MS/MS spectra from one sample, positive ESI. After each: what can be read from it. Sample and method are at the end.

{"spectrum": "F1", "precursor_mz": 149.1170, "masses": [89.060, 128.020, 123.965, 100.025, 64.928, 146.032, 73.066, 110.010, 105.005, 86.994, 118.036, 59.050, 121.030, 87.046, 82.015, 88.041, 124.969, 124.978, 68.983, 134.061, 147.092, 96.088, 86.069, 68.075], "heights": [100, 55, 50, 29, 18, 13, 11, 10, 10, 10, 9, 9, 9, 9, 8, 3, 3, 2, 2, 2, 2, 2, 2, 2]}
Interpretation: C7H17O3+; most likely C7H16O3 as [M+H]+. No structure assigned. tR 4.6 min.

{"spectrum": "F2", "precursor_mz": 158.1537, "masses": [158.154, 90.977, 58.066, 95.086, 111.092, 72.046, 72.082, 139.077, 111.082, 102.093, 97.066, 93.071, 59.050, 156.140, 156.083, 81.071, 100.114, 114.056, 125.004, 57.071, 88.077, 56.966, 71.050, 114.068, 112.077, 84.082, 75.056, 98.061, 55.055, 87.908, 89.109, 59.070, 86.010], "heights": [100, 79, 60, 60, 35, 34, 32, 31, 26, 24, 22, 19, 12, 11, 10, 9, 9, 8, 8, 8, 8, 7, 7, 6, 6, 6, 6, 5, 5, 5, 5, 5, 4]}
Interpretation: C9H20NO+; most likely C9H19NO as [M+H]+. No structure assigned. tR 5.3 min.

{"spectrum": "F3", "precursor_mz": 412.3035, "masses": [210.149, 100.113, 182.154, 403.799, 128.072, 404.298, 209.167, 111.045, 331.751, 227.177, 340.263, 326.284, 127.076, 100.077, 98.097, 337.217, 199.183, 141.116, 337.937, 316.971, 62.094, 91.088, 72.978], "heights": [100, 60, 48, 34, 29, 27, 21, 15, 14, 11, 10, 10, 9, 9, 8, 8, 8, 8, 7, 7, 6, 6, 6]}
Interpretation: By mass alone: 100.113 C6H14N+, 100.077 C5H10NO+, 98.097 C6H12N+. Candidate ion formulas, none certain: C23H42NO5+ (47% of fragment height). tR 4.6 min.

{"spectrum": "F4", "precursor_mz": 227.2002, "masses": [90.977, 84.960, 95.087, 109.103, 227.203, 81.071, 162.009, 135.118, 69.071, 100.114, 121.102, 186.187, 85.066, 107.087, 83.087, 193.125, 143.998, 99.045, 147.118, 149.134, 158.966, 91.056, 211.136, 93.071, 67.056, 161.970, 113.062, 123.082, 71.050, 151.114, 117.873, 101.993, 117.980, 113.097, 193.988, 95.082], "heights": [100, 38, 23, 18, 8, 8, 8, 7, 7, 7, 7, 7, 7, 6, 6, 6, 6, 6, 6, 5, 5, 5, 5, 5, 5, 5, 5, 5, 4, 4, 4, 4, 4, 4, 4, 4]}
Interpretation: C14H27O2+; most likely C14H26O2 as [M+H]+. No structure assigned. Some main peaks are unassigned, so the spectrum may be mixed. tR 4.9 min.

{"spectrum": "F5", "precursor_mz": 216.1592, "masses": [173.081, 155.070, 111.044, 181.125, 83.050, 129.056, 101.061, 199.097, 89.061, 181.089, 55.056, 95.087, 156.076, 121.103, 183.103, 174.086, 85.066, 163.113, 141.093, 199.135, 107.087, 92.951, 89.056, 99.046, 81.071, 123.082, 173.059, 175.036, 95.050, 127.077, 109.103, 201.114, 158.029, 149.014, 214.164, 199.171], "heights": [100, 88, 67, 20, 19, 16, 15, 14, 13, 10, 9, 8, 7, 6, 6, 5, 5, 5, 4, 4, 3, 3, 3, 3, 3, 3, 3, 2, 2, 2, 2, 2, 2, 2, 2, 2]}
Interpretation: C11H22NO3+; most likely C11H18O3 as [M+NH4]+. No structure assigned. tR 4.5 min.

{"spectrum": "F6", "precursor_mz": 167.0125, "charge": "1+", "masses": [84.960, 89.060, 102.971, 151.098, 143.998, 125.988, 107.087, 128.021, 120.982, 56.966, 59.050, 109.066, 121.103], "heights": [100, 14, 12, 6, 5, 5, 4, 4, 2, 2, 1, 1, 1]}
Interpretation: Reads as inorganic or metal-containing ion. Estimated probability 0.80. tR 4.7 min.

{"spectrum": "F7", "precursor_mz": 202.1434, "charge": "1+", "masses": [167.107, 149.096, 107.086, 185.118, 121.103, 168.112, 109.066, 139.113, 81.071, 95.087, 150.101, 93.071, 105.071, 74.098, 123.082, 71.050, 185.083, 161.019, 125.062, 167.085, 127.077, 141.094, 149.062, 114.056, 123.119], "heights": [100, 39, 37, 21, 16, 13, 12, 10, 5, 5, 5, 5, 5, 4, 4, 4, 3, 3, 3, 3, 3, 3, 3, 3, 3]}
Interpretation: Mass differences fit NH3 to 185.118, H2O + NH3 to 167.107. Candidate ion formulas, none certain: C10H20NO3+ (48% of fragment height). If right, neutral C10H19NO3, [M+H]+. Assuming C10H20NO3+: main product ions: 185.118 C10H17O3+, 167.107 C10H15O2+, 149.096 C10H13O+, 107.086 C8H11+, 105.071 C8H9+, 95.087 C7H11+, 93.071 C7H9+. tR 4.7 min.

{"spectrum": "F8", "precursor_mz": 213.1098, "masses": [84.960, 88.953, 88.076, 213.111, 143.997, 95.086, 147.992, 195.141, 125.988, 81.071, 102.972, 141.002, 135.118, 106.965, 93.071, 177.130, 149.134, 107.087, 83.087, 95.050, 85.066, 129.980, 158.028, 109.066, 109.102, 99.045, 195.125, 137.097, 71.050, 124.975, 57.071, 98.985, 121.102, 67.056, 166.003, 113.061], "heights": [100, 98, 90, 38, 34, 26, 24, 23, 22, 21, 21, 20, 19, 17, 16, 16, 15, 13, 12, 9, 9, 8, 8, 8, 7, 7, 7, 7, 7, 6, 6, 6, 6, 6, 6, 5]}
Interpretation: C9H18NaO4+; most likely C9H18O4 as [M+Na]+. No structure assigned. Some main peaks are unassigned, so the spectrum may be mixed. tR 4.5 min.

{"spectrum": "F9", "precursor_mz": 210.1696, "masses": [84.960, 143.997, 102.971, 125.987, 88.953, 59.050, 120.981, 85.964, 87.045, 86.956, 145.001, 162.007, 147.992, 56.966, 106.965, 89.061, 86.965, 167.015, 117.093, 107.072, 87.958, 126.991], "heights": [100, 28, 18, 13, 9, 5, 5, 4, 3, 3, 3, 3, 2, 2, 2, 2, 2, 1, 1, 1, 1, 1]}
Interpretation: Ion formula probably C9H24NO4+. This spectrum alone may not be enough to confirm it. Some main peaks are unassigned, so the spectrum may be mixed. tR 4.7 min.

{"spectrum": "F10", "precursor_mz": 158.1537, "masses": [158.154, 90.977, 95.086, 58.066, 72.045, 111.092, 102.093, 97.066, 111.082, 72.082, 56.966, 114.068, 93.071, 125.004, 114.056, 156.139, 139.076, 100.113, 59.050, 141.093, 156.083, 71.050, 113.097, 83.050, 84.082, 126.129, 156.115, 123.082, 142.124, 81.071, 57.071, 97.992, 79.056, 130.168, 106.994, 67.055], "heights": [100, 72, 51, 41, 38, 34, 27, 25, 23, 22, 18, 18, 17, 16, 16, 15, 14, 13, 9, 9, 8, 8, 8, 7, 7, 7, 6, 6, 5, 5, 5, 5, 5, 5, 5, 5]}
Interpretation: C9H20NO+; most likely C9H19NO as [M+H]+. No structure assigned. tR 4.9 min.

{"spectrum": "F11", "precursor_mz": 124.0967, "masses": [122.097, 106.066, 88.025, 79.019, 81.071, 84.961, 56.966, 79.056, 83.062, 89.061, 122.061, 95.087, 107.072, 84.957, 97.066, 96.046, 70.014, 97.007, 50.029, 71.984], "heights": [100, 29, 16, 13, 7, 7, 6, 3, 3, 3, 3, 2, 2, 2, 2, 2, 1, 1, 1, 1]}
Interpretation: Not annotated. tR 5.4 min.

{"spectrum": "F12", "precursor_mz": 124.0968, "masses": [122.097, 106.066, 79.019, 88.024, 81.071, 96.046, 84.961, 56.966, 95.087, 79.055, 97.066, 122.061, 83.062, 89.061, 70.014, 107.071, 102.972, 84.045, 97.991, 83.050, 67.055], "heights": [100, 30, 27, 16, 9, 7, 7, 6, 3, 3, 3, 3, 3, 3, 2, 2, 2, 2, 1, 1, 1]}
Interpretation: No annotation. tR 5.0 min.

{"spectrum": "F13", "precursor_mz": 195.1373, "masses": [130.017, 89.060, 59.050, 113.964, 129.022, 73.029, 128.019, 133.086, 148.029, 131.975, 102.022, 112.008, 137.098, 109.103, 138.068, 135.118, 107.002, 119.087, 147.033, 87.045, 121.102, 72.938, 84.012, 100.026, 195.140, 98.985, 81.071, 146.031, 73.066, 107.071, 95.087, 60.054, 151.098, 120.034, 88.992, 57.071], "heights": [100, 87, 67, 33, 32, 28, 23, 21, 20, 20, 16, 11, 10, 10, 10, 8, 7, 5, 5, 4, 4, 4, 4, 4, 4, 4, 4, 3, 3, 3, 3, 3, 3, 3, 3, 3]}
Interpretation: C12H19O2+; most likely C12H18O2 as [M+H]+. No structure assigned. Some main peaks are unassigned, so the spectrum may be mixed. tR 4.8 min.

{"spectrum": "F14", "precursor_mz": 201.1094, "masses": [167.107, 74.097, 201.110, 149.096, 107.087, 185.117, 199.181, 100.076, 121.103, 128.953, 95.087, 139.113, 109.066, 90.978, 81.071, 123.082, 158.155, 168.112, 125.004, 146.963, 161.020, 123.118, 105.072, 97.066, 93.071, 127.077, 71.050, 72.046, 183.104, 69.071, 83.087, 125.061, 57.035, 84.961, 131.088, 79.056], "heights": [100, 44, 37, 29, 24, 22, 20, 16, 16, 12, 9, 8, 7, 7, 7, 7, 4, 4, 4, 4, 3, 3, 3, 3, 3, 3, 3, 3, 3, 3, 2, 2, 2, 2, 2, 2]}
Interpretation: Ion formula probably C8H18NaO4+. This ion alone may not settle the call. Some main peaks are unassigned, so the spectrum may be mixed. tR 4.9 min.

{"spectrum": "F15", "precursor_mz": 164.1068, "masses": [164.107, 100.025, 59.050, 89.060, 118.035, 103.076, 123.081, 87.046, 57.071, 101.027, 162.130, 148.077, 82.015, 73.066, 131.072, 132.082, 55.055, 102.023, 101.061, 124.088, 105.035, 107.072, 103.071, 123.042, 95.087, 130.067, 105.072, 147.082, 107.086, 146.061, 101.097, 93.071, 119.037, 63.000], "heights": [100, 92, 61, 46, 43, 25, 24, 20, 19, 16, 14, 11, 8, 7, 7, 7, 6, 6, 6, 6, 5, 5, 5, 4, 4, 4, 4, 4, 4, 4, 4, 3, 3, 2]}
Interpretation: C10H14NO+; most likely C10H13NO as [M+H]+. No structure assigned. tR 5.0 min.

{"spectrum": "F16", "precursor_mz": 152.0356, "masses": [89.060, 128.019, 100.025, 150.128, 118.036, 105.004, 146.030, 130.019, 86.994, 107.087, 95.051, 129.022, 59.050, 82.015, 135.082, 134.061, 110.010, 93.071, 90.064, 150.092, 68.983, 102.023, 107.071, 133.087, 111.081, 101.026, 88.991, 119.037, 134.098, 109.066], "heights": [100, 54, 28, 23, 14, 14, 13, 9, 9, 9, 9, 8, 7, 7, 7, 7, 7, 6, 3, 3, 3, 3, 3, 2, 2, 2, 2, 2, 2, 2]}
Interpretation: By mass alone: 89.060 C4H9O2+. Possible markers: 89.060 (polyethylene glycol unit). tR 4.6 min.

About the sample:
Source given for the study: Law enforcement seizures, Powder
Extract: methanol
Material: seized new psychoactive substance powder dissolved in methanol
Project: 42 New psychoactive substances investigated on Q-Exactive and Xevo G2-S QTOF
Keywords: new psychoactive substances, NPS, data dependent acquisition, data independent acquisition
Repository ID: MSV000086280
